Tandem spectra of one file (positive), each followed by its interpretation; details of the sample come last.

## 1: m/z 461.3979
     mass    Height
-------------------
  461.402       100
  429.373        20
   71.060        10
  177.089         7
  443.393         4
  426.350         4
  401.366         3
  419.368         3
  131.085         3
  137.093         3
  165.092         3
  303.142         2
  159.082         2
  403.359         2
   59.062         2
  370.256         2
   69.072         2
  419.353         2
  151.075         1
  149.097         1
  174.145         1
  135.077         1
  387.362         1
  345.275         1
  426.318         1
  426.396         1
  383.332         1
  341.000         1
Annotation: The ion is C30H53O3+. This scan alone may not settle the call. RT 308 s.

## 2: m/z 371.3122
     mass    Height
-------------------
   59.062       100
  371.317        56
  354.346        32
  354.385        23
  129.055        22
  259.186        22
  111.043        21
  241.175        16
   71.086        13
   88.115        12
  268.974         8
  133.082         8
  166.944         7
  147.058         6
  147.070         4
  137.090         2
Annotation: Small ions: 129.055 C6H9O3+, 71.086 C5H11+. RT 330 s.

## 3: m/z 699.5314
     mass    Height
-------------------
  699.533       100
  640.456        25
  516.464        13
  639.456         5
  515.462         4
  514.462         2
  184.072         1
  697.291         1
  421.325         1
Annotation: Tentatively the lipid SM 32:1;O2 (C37H75N2O6P, [M+Na]+). What was isolated is the M+2 isotope of that ion. Estimated probability 0.61. RT 303 s.

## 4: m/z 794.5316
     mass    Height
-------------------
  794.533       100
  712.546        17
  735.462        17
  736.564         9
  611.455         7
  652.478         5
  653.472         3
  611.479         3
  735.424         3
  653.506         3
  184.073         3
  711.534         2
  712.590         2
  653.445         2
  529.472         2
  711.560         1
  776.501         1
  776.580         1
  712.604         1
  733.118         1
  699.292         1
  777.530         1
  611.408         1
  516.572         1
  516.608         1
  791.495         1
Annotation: Ion formula probably C42H78NNaO9P+. RT 324 s.

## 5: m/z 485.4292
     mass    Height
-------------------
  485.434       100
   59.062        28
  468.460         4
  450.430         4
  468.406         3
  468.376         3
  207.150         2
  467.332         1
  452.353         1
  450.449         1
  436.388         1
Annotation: Ion formula probably C28H57N2O4+. Another ion of the same compound would help confirm this. RT 333 s.

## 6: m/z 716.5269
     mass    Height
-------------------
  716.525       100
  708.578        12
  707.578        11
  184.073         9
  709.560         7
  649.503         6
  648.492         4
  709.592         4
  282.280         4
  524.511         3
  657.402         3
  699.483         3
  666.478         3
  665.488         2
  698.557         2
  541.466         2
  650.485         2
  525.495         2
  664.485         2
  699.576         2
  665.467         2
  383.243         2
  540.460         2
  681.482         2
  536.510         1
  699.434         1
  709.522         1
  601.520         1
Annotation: The ion is C39H75NO8P+. This scan alone may not settle the call. RT 309 s.

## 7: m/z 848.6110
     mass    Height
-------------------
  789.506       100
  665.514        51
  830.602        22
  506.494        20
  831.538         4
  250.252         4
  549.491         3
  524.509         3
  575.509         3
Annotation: Ion formula probably C45H86NO13+. RT 332 s.

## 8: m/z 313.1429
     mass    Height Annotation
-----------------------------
  149.022       100 C8H5O3+ (loss of C11H16O)
   91.056        78
  205.084        32 C12H13O3+ (loss of C7H8O)
   65.040         5
  296.195         4
  239.070         4 C15H11O3+ (loss of C4H10O)
Annotation: [M+H]+ of C19H20O4; probably Benzyl butyl phthalate, CCCCOC(=O)c1ccccc1C(=O)OCc1ccccc1 or a near isomer. Class: Benzene and substituted derivatives. Estimated probability 0.81. RT 325 s.
Structure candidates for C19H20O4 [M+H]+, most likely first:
Benzyl butyl phthalate, CCCCOC(=O)c1ccccc1C(=O)OCc1ccccc1: 45%
other: 55%

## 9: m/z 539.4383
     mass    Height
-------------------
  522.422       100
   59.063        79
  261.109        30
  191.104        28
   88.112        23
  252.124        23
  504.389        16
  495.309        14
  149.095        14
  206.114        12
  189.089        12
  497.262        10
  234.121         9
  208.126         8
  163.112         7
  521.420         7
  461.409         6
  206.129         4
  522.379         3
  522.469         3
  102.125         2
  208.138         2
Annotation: Small ions: 163.112 C11H15O+, 88.112 C5H14N+. RT 328 s.

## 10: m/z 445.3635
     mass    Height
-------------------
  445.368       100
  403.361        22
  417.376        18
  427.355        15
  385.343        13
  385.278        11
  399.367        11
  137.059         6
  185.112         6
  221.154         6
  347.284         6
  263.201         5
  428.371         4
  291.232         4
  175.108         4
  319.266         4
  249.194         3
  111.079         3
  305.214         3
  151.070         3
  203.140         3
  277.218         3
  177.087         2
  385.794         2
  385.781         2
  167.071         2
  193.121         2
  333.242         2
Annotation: Losses from the precursor: C2H4O2 to 385.343. RT 385 s.

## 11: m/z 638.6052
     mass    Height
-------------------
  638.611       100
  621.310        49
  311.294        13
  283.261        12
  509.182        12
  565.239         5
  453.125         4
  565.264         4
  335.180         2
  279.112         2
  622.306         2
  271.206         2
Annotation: Ion formula probably C40H80NO4+. This scan alone may not settle the call. RT 400 s.

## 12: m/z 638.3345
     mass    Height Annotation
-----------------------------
  621.313       100 C33H51O7P2+ (loss of NH3)
  509.186        24 C25H35O7P2+ (loss of C8H19N)
  638.342        19 C33H54NO7P2+ precursor
  565.249        17 C29H43O7P2+ (loss of C4H11N)
   88.113        10
  453.122         6 C21H27O7P2+ (loss of C12H27N)
  335.178         4
  279.117         4
  223.053         3
  271.206         3
Annotation: Ion formula probably C33H54NO7P2+. Estimated probability 0.59. RT 336 s.
Structure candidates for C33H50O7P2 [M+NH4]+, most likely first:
CC(C)(C)c1ccc(OP2OCC3(CO2)COP(=O)(Oc2ccc(C(C)(C)C)cc2C(C)(C)C)OC3)c(C(C)(C)C)c1: 39%
other: 61%

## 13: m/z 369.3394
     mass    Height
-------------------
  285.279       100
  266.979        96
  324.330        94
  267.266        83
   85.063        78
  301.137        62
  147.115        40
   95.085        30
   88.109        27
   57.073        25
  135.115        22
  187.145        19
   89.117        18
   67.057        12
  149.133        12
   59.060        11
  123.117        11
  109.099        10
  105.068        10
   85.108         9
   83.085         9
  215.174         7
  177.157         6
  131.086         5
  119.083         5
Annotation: Small ions: 149.133 C11H17+, 131.086 C10H11+, 123.117 C9H15+, 95.085 C7H11+, 83.085 C6H11+, 59.060 C2H7N2+. RT 335 s.

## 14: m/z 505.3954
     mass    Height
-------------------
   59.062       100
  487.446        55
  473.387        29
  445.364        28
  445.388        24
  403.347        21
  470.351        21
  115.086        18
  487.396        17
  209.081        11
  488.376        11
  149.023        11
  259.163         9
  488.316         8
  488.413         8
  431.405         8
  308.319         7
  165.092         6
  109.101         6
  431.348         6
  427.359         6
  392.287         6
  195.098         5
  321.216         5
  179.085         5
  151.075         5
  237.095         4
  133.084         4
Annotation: Small ions: 115.086 C5H11N2O+, 109.101 C8H13+. RT 315 s.

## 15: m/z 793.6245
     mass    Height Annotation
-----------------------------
  184.073       100 C5H15NO4P+
  185.076        14
  760.583        11 C45H81N2O5P+•
  652.540         8 C39H75NO4P+ (loss of C7H11NO2)
  124.999         3
  791.061         2
  527.332         2
Annotation: Ion C46H86N2O6P+, likely [M+H]+ of C46H85N2O6P; structure open. Estimated probability 0.81. RT 392 s.

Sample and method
Sample metadata: method: QTOF positive mode; run type: pooled QC
Project: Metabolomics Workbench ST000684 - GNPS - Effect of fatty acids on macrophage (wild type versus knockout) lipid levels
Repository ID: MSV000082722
